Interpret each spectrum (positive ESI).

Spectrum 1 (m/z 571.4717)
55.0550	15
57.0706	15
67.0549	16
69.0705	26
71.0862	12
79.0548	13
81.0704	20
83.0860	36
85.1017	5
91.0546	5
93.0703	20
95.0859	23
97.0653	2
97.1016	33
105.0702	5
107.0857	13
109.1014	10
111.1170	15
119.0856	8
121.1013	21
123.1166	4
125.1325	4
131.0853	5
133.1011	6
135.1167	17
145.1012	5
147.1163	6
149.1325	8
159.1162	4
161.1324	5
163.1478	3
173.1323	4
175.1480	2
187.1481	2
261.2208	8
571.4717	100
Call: Best ion formula, uncertain: C37H63O4+. Elutes at 425 s.
Annotated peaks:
55.0550: C4H7+
57.0706: C4H9+
67.0549: C5H7+
69.0705: C5H9+
71.0862: C5H11+
79.0548: C6H7+
81.0704: C6H9+
83.0860: C6H11+
85.1017: C6H13+
91.0546: C7H7+
93.0703: C7H9+
95.0859: C7H11+
97.0653: C6H9O+
97.1016: C7H13+
105.0702: C8H9+
107.0857: C8H11+
109.1014: C8H13+
111.1170: C8H15+
119.0856: C9H11+
121.1013: C9H13+
123.1166: C9H15+
125.1325: C9H17+
131.0853: C10H11+
133.1011: C10H13+
135.1167: C10H15+
145.1012: C11H13+
147.1163: C11H15+
149.1325: C11H17+
159.1162: C12H15+
161.1324: C12H17+
163.1478: C12H19+
173.1323: C13H17+
175.1480: C13H19+
187.1481: C14H19+
261.2208: C18H29O+
571.4717: C37H63O4+ precursor

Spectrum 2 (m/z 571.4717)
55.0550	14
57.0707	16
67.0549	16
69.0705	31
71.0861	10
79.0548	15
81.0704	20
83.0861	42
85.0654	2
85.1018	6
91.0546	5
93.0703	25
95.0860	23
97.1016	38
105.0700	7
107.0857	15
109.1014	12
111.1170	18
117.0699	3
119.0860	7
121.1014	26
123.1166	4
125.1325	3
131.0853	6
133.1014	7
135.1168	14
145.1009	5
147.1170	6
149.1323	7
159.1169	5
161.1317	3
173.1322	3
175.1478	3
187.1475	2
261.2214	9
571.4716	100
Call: Best ion formula, uncertain: C37H63O4+. Elutes at 427 s.
Annotated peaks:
55.0550: C4H7+
57.0707: C4H9+
67.0549: C5H7+
69.0705: C5H9+
71.0861: C5H11+
79.0548: C6H7+
81.0704: C6H9+
83.0861: C6H11+
85.0654: C5H9O+
85.1018: C6H13+
91.0546: C7H7+
93.0703: C7H9+
95.0860: C7H11+
97.1016: C7H13+
105.0700: C8H9+
107.0857: C8H11+
109.1014: C8H13+
111.1170: C8H15+
117.0699: C9H9+
119.0860: C9H11+
121.1014: C9H13+
123.1166: C9H15+
125.1325: C9H17+
131.0853: C10H11+
133.1014: C10H13+
135.1168: C10H15+
145.1009: C11H13+
147.1170: C11H15+
149.1323: C11H17+
159.1169: C12H15+
161.1317: C12H17+
173.1322: C13H17+
175.1478: C13H19+
187.1475: C14H19+
261.2214: C18H29O+
571.4716: C37H63O4+ precursor

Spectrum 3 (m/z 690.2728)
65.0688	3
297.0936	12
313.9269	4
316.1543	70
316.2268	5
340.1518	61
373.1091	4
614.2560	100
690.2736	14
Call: Candidate ion formulas, none certain: C32H45NNaO14+ (90% of fragment height). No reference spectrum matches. Elutes at 428 s.

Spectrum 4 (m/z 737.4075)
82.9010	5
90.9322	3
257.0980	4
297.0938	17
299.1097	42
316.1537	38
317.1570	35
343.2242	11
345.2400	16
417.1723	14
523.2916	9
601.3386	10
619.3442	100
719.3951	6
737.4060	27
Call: No formula scored well. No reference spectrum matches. Elutes at 425 s.

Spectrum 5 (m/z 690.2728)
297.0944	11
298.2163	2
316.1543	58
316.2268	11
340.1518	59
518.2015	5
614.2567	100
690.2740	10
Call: Candidate ion formulas, none certain: C32H45NNaO14+ (97% of fragment height). If right, neutral C32H45NO14, [M+Na]+. Under C32H45NNaO14+: fragment formulas: 614.2567 C30H41NNaO11+, 340.1518 C18H23NNaO4+, 316.2268 C20H30NO2+, 316.1543 C18H22NO4+, 297.0944 C12H18NaO7+. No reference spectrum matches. Elutes at 427 s.

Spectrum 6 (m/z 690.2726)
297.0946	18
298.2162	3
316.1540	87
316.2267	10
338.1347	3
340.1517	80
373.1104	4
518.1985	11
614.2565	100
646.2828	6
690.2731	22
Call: Candidate ion formulas, none certain: C32H45NNaO14+ (100% of fragment height). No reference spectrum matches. Elutes at 426 s.

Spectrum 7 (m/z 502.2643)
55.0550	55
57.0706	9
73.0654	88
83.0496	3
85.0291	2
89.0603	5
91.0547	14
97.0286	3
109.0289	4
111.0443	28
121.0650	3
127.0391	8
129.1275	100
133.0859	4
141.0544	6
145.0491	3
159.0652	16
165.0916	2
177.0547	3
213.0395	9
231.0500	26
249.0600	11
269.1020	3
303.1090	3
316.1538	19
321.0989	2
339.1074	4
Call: Ion C24H40NO10+, likely [M+NH4]+ of C24H36O10; structure open. Elutes at 429 s.
Annotated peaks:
55.0550: C4H7+
57.0706: C4H9+
73.0654: C4H9O+
89.0603: C4H9O2+
91.0547: C7H7+
109.0289: C6H5O2+
111.0443: C6H7O2+
127.0391: C6H7O3+
129.1275: C8H17O+
133.0859: C6H13O3+
141.0544: C7H9O3+
159.0652: C7H11O4+
213.0395: C9H9O6+
231.0500: C9H11O7+
249.0600: C9H13O8+

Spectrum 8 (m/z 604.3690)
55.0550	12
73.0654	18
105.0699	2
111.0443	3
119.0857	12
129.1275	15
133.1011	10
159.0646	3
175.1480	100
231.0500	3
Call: Ion C30H54NO11+, likely [M+NH4]+ of C30H50O11; structure open. Elutes at 425 s.
Annotated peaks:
55.0550: C4H7+
73.0654: C4H9O+
119.0857: C9H11+
129.1275: C8H17O+
133.1011: C10H13+
175.1480: C13H19+

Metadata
Organism or sample type: Ptelea trifoliata
MS platform: Orbitrap Fusion
Setting: botanical garden, adult live plants
Material: leaf
Title: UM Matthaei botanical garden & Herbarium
Tags: Plant peptides
